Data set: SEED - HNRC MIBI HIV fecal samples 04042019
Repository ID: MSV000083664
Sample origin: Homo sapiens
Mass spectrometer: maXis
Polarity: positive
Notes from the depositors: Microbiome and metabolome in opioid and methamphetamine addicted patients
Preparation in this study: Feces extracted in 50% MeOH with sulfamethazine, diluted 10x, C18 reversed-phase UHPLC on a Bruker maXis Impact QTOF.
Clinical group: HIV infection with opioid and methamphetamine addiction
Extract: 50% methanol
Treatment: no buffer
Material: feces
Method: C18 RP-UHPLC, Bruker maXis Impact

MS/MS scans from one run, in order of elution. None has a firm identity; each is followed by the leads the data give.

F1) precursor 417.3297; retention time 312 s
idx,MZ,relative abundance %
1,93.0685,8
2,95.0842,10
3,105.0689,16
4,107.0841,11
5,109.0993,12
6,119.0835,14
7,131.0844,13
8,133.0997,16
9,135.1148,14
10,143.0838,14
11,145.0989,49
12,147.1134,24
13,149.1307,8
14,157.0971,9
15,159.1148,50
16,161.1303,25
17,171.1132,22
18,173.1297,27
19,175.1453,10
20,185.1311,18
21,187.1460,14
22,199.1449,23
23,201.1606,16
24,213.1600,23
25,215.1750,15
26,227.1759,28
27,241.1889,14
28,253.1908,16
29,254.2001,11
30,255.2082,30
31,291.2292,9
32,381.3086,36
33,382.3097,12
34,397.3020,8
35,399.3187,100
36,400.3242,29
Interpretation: Neutral losses: H2O to 399.3187, 2 H2O to 381.3086. Fragments with one fitting formula: 171.1132 C8H15N2O2+, 147.1134 C6H15N2O2+. No formula scored well. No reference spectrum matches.

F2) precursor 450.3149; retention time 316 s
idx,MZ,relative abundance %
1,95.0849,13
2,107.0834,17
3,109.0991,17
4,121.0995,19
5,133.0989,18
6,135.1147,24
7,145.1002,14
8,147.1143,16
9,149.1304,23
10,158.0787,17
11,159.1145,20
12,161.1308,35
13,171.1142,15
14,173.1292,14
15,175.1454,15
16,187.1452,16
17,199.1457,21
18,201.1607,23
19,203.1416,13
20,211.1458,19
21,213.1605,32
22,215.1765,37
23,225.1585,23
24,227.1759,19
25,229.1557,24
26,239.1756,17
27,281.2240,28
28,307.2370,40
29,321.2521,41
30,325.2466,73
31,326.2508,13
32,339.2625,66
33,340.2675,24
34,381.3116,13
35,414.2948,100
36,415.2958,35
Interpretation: Neutral losses: 2 H2O to 414.2948. Fragments with one fitting formula: 173.1292 C8H17N2O2+. No formula scored well. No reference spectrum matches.

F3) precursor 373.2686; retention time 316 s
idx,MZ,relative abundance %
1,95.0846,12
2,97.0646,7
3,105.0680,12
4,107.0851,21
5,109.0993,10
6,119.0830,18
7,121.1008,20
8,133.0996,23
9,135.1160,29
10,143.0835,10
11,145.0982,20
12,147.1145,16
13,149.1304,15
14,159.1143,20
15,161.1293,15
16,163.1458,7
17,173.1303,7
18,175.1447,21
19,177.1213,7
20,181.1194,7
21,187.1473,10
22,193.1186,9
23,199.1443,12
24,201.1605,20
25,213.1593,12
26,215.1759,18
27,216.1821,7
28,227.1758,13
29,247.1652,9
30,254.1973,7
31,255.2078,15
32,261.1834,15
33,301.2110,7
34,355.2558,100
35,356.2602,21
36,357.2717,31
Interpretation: Fragments with one fitting formula: 161.1293 C7H17N2O2+, 97.0646 C6H9O+. No formula scored well. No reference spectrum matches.

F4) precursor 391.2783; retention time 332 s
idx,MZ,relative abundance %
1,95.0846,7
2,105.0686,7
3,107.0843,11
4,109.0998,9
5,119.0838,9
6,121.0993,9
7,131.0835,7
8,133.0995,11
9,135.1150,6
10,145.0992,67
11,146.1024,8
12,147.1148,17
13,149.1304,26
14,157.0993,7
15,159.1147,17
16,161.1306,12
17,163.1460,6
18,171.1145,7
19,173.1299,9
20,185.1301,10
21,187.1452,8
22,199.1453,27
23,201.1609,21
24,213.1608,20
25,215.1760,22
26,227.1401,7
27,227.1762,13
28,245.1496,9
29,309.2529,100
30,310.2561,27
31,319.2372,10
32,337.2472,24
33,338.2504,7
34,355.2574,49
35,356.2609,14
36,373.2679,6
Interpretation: Neutral losses: 2 H2O to 355.2574, 3 H2O to 337.2472. No formula scored well. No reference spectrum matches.

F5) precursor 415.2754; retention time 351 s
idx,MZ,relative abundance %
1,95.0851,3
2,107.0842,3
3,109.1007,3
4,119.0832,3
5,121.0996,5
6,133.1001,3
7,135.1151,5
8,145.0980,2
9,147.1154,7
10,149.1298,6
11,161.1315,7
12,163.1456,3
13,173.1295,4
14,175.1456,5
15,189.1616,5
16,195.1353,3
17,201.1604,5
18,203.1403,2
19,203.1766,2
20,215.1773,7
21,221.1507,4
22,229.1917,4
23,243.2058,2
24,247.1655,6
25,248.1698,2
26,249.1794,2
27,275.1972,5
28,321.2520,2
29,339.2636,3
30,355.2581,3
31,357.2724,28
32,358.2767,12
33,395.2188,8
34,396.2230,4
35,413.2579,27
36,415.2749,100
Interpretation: Fragments with one fitting formula: 173.1295 C8H17N2O2+, 145.0980 C6H13N2O2+. No formula scored well. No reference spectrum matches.

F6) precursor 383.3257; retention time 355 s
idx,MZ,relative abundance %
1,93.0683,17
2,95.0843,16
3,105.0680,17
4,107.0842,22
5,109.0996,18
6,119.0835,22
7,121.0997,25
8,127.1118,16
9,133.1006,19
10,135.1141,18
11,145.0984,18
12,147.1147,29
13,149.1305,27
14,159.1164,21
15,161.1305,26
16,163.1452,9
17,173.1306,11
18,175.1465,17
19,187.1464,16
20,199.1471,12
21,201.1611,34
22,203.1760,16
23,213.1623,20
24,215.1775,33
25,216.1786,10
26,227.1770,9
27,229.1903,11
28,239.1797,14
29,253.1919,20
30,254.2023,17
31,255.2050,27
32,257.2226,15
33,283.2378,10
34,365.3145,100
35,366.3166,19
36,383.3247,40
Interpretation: Neutral losses: H2O to 365.3145. Fragments with one fitting formula: 163.1452 C7H19N2O2+, 127.1118 C8H15O+. No formula scored well. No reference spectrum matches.

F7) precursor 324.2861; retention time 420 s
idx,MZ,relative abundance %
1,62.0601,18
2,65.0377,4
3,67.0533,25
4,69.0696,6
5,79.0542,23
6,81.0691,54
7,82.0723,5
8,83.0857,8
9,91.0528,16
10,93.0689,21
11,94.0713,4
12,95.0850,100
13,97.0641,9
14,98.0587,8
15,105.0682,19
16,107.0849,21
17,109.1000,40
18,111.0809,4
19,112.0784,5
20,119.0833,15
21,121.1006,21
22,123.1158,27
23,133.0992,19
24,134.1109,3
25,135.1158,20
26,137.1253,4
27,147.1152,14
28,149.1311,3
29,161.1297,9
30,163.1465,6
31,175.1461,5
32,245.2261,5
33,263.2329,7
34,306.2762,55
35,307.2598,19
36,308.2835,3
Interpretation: Neutral losses: NH3 to 307.2598, H2O to 306.2762. Fragments with one fitting formula: 83.0857 C6H11+, 79.0542 C6H7+, 69.0696 C5H9+, 62.0601 C2H8NO+. No formula scored well. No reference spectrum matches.

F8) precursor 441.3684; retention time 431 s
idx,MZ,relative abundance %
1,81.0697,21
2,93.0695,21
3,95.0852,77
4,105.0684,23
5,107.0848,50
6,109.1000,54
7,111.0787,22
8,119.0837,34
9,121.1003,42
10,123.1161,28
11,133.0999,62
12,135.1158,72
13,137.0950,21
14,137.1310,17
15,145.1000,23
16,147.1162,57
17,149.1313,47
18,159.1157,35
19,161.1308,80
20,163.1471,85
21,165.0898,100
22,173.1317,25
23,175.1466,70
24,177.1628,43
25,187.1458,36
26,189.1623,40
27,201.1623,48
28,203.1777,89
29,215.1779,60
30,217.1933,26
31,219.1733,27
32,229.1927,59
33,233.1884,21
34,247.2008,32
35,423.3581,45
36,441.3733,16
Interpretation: Neutral losses: H2O to 423.3581. Fragments with one fitting formula: 81.0697 C6H9+. No formula scored well. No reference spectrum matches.

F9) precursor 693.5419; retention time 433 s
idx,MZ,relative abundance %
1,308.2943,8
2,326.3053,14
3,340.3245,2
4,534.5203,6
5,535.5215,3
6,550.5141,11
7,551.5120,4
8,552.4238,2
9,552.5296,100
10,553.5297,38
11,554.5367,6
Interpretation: Reads as inorganic or metal-containing ion.

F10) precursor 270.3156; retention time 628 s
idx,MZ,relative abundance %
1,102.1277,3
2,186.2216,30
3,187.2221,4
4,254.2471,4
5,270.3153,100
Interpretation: Peaks explained: 186.2216 C12H28N+, 102.1277 C6H16N+. Best ion formula, uncertain: C18H40N+.

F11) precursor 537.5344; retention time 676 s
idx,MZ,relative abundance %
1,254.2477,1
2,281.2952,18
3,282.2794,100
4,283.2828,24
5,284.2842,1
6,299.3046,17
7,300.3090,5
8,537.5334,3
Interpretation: Fragment formulas: 282.2794 C18H36NO+, 281.2952 C18H37N2+. [M+H]+ of C34H68N2O2; a weak lead is N-[2-(hexadecanoylamino)ethyl]hexadecanamide, CCCCCCCCCCCCCCCC(=O)NCCNC(=O)CCCCCCCCCCCCCCC or something close to it. Class: Fatty Acyls.
Structure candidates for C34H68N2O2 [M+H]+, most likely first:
N-[2-(hexadecanoylamino)ethyl]hexadecanamide, CCCCCCCCCCCCCCCC(=O)NCCNC(=O)CCCCCCCCCCCCCCC (0.68)
something else (0.32)

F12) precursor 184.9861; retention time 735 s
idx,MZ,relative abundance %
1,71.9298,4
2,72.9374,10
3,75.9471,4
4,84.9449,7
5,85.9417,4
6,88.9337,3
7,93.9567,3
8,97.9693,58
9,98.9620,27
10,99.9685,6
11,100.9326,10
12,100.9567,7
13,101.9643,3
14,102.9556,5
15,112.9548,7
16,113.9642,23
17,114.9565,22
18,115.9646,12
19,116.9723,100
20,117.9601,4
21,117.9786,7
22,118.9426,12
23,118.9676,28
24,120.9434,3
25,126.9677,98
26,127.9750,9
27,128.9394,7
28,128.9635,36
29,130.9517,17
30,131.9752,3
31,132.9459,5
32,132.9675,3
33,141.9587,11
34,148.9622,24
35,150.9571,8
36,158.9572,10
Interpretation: Reads as inorganic or metal-containing ion.

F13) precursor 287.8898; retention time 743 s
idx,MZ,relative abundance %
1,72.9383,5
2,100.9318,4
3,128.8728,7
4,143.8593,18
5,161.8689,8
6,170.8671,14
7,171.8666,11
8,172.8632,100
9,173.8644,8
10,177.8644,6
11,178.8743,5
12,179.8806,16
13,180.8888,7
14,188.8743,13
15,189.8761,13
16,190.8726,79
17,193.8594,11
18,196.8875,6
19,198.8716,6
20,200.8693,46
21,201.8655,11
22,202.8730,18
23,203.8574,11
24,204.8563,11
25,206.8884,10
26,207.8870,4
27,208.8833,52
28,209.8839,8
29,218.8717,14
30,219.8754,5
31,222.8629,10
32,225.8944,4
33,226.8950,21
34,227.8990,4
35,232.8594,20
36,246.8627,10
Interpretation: Reads as inorganic or metal-containing ion.
